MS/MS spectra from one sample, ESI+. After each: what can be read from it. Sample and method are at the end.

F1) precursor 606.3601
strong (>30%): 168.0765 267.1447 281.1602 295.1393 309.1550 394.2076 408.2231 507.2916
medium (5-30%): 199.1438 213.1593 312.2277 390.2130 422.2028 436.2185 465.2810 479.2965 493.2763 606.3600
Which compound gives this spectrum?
Low-mass fragments fit 168.0765 C7H10N3O2+. Elutes at 3.7 min.

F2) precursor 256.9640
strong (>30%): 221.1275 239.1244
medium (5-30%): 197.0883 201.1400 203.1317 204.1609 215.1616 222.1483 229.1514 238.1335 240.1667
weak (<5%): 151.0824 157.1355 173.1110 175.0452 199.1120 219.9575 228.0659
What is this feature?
Reads as inorganic or metal-containing ion. A better scan would help confirm this. Estimated probability 0.78. Elutes at 3.9 min.

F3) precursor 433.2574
strong (>30%): 415.2442 433.2567 [precursor]
medium (5-30%): 187.1479 [C14H19+] 259.1324 [C16H19O3+] 259.2054 [C18H27O+] 277.1428 [C16H21O4+] 285.1841 [C19H25O2+] 289.1429 [C17H21O4+] 293.1376 [C16H21O5+] 303.1950 [C19H27O3+] 327.1955 [C21H27O3+] 345.2052 [C21H29O4+ (C4H8O2 lost)] 347.1849 [C20H27O5+ (C5H10O lost)] 365.1951 [C20H29O6+ (C5H8 lost)] 373.1999 [C22H29O5+ (C3H8O lost)] 397.2312 397.2685 415.2873
What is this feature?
C25H37O6+; most likely C25H36O6 as [M+H]+. No structure assigned. Estimated probability 0.90. Elutes at 3.7 min.
Candidates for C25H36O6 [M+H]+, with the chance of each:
  Colupdox a, CC(C)=CCC12CC(C(C)(C)O)OC1=C(CC1OC1(C)C)C(O)=C(C(=O)C(C)C)C2=O 0.10
  other 0.90

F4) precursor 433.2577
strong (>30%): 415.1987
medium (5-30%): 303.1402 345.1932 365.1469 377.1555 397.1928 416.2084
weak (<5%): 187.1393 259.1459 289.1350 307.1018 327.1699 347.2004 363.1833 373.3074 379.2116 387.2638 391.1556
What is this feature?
Composition C25H37O6+; not identified further. A better scan would help confirm this. Some main peaks are unassigned, so the spectrum may be mixed. Elutes at 3.9 min.

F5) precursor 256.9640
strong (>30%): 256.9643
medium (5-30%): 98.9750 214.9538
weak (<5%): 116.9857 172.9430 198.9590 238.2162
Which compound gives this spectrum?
Reads as inorganic or metal-containing ion. Estimated probability 0.80. Elutes at 3.9 min.

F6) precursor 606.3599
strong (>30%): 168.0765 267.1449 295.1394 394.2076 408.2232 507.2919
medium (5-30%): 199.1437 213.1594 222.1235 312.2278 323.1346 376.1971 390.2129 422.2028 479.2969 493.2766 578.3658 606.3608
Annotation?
Losses from the precursor: CO to 578.3658. Low-mass fragments fit 168.0765 C7H10N3O2+. Elutes at 3.9 min.

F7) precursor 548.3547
strong (>30%): 110.0709 [C5H8N3+] 237.1341 [C11H17N4O2+] 336.2021 [C16H26N5O3+] 435.2707 [C21H35N6O4+] 449.2861 [C22H37N6O4+ (C5H9NO lost)] 520.3595 [C26H46N7O4+ (CO lost)] 548.3542 [precursor]
medium (5-30%): 199.1438 [C10H19N2O2+] 209.1392 [C10H17N4O+] 213.1593 [C11H21N2O2+] 286.1543 [C16H20N3O2+] 312.2278 [C16H30N3O3+] 332.2076 [C17H26N5O2+] 350.2178 [C17H28N5O3+] 364.1972 [C17H26N5O4+] 407.2759 [C20H35N6O3+] 421.2912 [C21H37N6O3+] 503.3333 [C26H43N6O4+ (CH3NO lost)]
Annotation?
C27H46N7O5+; most likely C27H45N7O5 as [M+H]+. No structure assigned. Likely class: Carboxylic acids and derivatives. Estimated probability 0.80. Elutes at 3.6 min.

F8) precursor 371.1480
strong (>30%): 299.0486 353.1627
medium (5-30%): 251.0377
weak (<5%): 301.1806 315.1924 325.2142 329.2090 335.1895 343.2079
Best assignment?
Composition C21H23O6+; not identified further. A better scan would help confirm this. Some main peaks are unassigned, so the spectrum may be mixed. Elutes at 3.6 min.

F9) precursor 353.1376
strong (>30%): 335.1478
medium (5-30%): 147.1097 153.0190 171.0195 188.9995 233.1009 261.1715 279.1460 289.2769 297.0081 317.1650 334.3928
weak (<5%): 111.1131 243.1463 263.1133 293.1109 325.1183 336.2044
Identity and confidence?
Composition C21H21O5+; not identified further. A better scan would help confirm this. Some main peaks are unassigned, so the spectrum may be mixed. Elutes at 3.9 min.

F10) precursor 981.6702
strong (>30%): 256.1653 [C12H22N3O3+] 298.2120 [C15H28N3O3+] 341.2541 [C17H33N4O3+] 369.2489 440.2861 482.3333
medium (5-30%): 185.1281 [C9H17N2O2+] 227.1752 [C12H23N2O2+] 324.2276 [C17H30N3O3+] 327.2019 395.2644 411.2955 437.3116 454.3380 508.3487 511.3235 553.3704 624.4066
Annotation?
Ion formula probably C48H89N10O11+. Estimated probability 0.52. Elutes at 3.7 min.

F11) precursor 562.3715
strong (>30%): 110.0710 [C5H8N3+] 237.1343 [C11H17N4O2+] 251.1500 [C12H19N4O2+] 350.2181 [C17H28N5O3+] 421.2916 [C21H37N6O3+] 449.2866 [C22H37N6O4+] 463.3029 534.3761 [C27H48N7O4+ (CO lost)] 562.3712 [precursor]
medium (5-30%): 209.1395 [C10H17N4O+] 213.1597 [C11H21N2O2+] 223.1552 [C11H19N4O+] 326.2434 [C17H32N3O3+] 332.2080 [C17H26N5O2+] 336.2027 [C16H26N5O3+] 378.2130 [C18H28N5O4+] 435.3089 517.3495 [C27H45N6O4+ (CH3NO lost)]
What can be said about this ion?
C28H48N7O5+; most likely C28H47N7O5 as [M+H]+. No structure assigned. Likely class: Carboxylic acids and derivatives. Estimated probability 0.80. Elutes at 3.8 min.

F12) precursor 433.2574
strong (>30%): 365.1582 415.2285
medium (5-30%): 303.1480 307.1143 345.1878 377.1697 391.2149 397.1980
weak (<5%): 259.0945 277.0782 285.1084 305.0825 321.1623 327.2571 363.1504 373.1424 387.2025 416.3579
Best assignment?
Composition C25H37O6+; not identified further. A better scan would help confirm this. Some main peaks are unassigned, so the spectrum may be mixed. Elutes at 3.7 min.

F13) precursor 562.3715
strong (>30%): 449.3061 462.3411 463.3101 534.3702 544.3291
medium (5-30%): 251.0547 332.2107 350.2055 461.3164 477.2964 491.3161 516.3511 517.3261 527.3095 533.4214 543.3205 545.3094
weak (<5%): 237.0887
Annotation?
Ion formula probably C28H48N7O5+. A better scan would help confirm this. Elutes at 3.8 min.

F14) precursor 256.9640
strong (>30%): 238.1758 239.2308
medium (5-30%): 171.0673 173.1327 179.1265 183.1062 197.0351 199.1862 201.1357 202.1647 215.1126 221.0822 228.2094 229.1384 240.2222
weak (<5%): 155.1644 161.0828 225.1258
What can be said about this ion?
Reads as inorganic or metal-containing ion. A better scan would help confirm this. Estimated probability 0.78. Elutes at 3.8 min.

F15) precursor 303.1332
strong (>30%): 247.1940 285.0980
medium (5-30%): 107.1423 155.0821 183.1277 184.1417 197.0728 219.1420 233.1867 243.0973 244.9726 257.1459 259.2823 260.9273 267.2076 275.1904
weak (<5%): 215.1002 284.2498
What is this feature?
Ion formula probably C16H19N2O4+. A better scan would help confirm this. Some main peaks are unassigned, so the spectrum may be mixed. Elutes at 3.9 min.

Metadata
Source given for the study: soil microbial community
MS platform: LTQ Orbitrap Velos Pro
Study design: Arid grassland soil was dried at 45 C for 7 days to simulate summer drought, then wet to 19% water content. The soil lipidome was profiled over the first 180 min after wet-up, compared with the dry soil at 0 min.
Material: arid grassland soil
Method: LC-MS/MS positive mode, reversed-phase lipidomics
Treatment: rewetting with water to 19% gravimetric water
Time: 180 min after wet-up
Dataset: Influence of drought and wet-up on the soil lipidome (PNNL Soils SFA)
Tags: soil lipidomics, drought, wet-up
